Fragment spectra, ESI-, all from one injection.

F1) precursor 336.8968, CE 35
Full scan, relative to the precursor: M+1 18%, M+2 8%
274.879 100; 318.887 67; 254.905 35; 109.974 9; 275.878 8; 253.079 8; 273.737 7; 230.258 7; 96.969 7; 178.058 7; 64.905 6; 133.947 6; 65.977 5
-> Reads as inorganic or metal-containing ion. tR 805 s.

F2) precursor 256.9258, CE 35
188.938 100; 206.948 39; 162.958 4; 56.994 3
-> Reads as inorganic or metal-containing ion. tR 1000 s.

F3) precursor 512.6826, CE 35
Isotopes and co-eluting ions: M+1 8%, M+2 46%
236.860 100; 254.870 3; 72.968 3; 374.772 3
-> Reads as inorganic or metal-containing ion. tR 1035 s.

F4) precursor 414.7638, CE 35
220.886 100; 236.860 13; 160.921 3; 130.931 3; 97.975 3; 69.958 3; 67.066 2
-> Reads as inorganic or metal-containing ion. tR 1042 s.

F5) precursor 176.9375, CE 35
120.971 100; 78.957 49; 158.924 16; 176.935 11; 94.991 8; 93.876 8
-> Reads as inorganic or metal-containing ion. The spectrum may be mixed. tR 1059 s.

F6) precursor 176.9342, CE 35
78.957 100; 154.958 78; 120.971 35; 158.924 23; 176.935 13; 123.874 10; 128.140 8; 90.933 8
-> Reads as inorganic or metal-containing ion. tR 1124 s.

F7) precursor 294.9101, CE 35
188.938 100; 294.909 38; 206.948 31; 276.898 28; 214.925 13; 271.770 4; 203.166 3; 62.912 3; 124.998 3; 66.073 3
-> Reads as inorganic or metal-containing ion. The spectrum may be mixed. tR 1192 s.

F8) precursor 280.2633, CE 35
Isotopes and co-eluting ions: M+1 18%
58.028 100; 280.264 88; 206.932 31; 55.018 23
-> Best ion formula, uncertain: C18H34NO-. tR 1259 s.

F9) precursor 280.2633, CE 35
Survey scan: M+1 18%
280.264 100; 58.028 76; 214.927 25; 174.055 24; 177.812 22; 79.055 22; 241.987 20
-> Best ion formula, uncertain: C18H34NO-. Some main peaks are unassigned, so the spectrum may be mixed. tR 1286 s.

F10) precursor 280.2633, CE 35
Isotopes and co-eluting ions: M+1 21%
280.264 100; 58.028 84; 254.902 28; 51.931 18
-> Best ion formula, uncertain: C18H34NO-. tR 1311 s.

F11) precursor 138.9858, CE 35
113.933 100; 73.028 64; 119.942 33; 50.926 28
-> Reads as inorganic or metal-containing ion. The spectrum may be mixed. tR 1428 s.

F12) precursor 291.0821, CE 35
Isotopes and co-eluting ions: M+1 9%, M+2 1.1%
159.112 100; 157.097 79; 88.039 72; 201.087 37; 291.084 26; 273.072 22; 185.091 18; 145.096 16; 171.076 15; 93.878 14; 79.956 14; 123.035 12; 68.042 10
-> Likely EDTA, O=C(O)CN(CCN(CC(=O)O)CC(=O)O)CC(=O)O (C10H16N2O8, [M-H]-). tR 1488 s.

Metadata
Species: Mus musculus
MS platform: Thermo Q Exactive Orbitrap
Health: diabetic pregnancy (hyperglycemic)
Material: maternal serum
Treatment: 13C-glucose infusion of dam for 3 hours
Genotype: Akita diabetic dam
Time: embryonic day 15
Sample: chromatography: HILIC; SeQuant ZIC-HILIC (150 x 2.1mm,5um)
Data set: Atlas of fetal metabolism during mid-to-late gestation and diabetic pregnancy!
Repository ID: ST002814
